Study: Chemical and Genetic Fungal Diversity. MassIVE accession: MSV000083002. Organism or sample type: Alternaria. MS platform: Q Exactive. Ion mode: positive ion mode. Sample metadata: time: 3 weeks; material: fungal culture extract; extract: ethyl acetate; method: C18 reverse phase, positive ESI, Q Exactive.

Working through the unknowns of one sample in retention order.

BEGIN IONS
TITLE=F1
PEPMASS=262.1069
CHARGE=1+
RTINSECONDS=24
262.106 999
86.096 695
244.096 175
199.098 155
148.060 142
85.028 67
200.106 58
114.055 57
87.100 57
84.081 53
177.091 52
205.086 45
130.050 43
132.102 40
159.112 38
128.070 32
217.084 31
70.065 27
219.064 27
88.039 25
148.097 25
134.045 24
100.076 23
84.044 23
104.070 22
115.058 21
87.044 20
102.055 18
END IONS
Tentative composition C14H16NO4+.

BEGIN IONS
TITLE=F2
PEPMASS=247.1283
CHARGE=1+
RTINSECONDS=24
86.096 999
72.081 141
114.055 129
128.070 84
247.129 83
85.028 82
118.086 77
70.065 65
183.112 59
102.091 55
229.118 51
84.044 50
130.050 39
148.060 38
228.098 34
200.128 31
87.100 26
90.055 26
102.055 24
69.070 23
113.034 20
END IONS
Likely formula C10H18N2O5 ([M+H]+, ion C10H19N2O5+). Class: Carboxylic acids and derivatives. Estimated probability 0.95.
Ranked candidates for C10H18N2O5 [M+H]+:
Ile-Asp, CCC(C)C(N)C(=O)NC(CC(=O)O)C(=O)O (0.13)
Leu-Asp, CC(C)CC(N)C(=O)NC(CC(=O)O)C(=O)O (0.11)
Asp-Ile, CCC(C)C(NC(=O)C(N)CC(=O)O)C(=O)O (0.07)
not listed (0.69)

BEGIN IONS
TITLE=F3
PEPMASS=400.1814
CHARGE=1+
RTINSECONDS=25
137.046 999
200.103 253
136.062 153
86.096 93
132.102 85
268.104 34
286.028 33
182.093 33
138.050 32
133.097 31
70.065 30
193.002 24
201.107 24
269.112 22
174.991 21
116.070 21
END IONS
Tentative formulas, best first: C16H26N5O7+ 0.08. Small ions: 137.046 C5H5N4O+, 136.062 C5H6N5+, 132.102 C6H14NO2+, 86.096 C5H12N+.

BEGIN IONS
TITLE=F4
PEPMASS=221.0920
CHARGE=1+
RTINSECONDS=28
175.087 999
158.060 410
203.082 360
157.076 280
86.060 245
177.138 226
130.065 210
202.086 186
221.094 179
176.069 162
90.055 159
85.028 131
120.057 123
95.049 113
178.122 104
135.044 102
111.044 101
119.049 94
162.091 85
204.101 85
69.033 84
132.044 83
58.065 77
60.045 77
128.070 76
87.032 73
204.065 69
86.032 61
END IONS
Likely formula C11H12N2O3 ([M+H]+, ion C11H13N2O3+). Estimated probability 0.75.

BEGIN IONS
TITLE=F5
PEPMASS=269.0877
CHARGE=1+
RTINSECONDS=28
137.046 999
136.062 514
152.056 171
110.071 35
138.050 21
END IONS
Likely Inosine, O=c1nc[nH]c2c1ncn2C1OC(CO)C(O)C1O (C10H12N4O5, [M+H]+). Class: Purine nucleosides. Estimated probability 0.90.
Ranked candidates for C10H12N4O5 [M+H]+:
Inosine, O=c1nc[nH]c2c1ncn2C1OC(CO)C(O)C1O (0.90)
not listed (0.10)

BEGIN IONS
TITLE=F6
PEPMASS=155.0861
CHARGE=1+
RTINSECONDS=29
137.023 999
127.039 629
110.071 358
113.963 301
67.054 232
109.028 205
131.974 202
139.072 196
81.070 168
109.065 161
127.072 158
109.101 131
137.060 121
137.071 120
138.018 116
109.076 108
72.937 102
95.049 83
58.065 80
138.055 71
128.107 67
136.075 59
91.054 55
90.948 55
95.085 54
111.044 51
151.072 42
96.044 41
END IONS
No annotation.

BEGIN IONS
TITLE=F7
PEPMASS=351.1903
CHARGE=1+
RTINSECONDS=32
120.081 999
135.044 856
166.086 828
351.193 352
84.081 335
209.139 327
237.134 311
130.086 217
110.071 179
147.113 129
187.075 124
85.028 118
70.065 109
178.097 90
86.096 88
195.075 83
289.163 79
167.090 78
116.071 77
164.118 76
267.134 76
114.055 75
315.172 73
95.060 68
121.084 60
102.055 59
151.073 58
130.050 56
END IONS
Tentative composition C18H27N2O5+. Class: Carboxylic acids and derivatives. Estimated probability 0.59.

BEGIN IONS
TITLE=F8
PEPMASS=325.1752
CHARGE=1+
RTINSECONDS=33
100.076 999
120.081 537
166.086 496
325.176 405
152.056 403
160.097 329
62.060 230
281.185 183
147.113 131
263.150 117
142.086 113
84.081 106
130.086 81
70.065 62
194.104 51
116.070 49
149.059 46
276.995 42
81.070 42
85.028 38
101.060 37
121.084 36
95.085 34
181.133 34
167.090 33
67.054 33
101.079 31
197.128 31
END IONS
Tentative composition C16H25N2O5+. This ion alone may not settle the call. Estimated probability 0.83.

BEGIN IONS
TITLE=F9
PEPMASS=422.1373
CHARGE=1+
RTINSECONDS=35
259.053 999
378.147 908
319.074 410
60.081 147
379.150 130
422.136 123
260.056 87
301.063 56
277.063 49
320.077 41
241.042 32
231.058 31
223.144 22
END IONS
Tentative composition C19H24N3O6S+. Estimated probability 0.79.

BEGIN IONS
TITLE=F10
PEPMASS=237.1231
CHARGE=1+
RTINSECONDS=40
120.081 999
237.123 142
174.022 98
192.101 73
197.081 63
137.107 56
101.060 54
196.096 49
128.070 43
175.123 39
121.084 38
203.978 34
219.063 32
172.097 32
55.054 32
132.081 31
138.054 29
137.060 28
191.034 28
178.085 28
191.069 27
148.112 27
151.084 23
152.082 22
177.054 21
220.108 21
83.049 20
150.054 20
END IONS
Likely formula C12H16N2O3 ([M+H]+, ion C12H17N2O3+). Estimated probability 0.78.

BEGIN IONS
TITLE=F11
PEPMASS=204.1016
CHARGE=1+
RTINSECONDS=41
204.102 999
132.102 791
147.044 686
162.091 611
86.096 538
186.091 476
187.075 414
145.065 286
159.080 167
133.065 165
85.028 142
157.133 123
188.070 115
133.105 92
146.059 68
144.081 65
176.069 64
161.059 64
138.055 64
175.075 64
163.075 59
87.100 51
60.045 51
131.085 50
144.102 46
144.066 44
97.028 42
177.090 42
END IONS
The ion is C12H14NO2+. Estimated probability 0.99.

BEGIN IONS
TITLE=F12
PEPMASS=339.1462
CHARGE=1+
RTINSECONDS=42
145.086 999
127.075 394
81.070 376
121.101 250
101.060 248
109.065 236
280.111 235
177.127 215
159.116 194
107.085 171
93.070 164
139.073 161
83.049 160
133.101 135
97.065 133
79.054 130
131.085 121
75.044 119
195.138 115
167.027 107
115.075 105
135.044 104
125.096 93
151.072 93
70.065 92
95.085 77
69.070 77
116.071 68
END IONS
Tentative formulas, best first: C14H27O7S+ 0.17. Small ions: 159.116 C12H15+, 145.086 C7H13O3+, 127.075 C7H11O2+, 109.065 C7H9O+, 107.085 C8H11+, 101.060 C5H9O2+, 93.070 C7H9+, 81.070 C6H9+.

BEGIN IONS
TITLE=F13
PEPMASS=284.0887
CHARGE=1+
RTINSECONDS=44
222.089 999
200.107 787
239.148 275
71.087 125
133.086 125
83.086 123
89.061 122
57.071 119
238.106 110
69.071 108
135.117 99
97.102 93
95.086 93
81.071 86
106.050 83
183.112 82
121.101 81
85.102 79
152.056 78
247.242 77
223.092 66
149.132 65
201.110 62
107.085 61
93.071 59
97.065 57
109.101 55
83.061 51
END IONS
Tentative composition C14H15NNaO4+. This ion alone may not settle the call. Estimated probability 0.80.

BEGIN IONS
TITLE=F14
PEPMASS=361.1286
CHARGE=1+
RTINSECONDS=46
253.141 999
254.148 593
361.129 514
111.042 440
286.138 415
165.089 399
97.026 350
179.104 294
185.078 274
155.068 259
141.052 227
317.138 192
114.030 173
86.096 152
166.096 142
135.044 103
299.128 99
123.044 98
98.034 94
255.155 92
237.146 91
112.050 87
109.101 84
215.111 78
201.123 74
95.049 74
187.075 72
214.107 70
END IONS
Losses from the precursor: CO2 to 317.138. Small ions: 123.044 C7H7O2+, 109.101 C8H13+, 95.049 C6H7O+, 86.096 C5H12N+.

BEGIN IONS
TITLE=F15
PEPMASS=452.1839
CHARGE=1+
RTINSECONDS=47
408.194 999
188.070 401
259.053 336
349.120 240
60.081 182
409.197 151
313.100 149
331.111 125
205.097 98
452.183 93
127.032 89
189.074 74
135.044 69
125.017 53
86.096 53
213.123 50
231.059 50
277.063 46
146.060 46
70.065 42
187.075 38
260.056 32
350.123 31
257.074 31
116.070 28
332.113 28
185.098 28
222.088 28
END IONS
Tentative formulas, best first: C21H30N3O6S+ 0.64. The first would be C21H29N3O6S as [M+H]+. Losses from the precursor: CO2 to 408.194. Small ions: 86.096 C5H12N+, 60.081 C3H10N+.

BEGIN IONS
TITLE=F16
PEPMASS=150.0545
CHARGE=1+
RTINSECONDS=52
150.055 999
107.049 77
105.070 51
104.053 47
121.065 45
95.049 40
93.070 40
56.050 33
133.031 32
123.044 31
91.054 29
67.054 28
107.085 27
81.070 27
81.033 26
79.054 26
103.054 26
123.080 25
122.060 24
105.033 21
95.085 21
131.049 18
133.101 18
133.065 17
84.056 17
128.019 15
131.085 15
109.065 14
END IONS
The ion is C8H8NO2+.

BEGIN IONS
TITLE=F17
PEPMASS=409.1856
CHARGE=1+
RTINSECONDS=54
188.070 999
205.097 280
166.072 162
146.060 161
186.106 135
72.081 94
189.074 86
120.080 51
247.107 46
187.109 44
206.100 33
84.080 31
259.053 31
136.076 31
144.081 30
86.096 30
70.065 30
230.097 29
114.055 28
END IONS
Likely Tryptophan, NC(Cc1c[nH]c2ccccc12)C(=O)O (C11H12N2O2, [2M+H]+). This ion alone may not settle the call. Estimated probability 0.71.

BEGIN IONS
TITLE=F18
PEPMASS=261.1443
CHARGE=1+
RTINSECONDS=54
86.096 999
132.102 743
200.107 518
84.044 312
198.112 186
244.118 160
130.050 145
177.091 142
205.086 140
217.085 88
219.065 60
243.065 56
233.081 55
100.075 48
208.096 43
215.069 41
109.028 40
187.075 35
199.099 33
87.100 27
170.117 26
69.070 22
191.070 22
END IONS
Tentatively gamma-Glutamylleucine, CC(C)CC(NC(=O)CCC(N)C(=O)O)C(=O)O or a related isomer (C11H20N2O5, [M+H]+). Class: Carboxylic acids and derivatives. Estimated probability 0.58.
Ranked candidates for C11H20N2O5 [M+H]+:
gamma-Glutamylleucine, CC(C)CC(NC(=O)CCC(N)C(=O)O)C(=O)O (0.42)
gamma-Glu-Ile, CCC(C)C(NC(=O)CCC(N)C(=O)O)C(=O)O (0.19)
2-[[(4S)-4-amino-4-carboxybutanoyl]amino]hexanoic acid, CCCCC(NC(=O)CCC(N)C(=O)O)C(=O)O (0.08)
Glu-Leu, CC(C)CC(NC(=O)C(N)CCC(=O)O)C(=O)O (0.05)
not listed (0.26)

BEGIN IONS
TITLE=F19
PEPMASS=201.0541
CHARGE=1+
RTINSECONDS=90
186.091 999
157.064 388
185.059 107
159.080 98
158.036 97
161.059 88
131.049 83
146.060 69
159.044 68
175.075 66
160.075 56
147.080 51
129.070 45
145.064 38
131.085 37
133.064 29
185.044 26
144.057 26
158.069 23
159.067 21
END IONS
Tentative composition C12H9O3+. Some main peaks are unassigned, so the spectrum may be mixed.
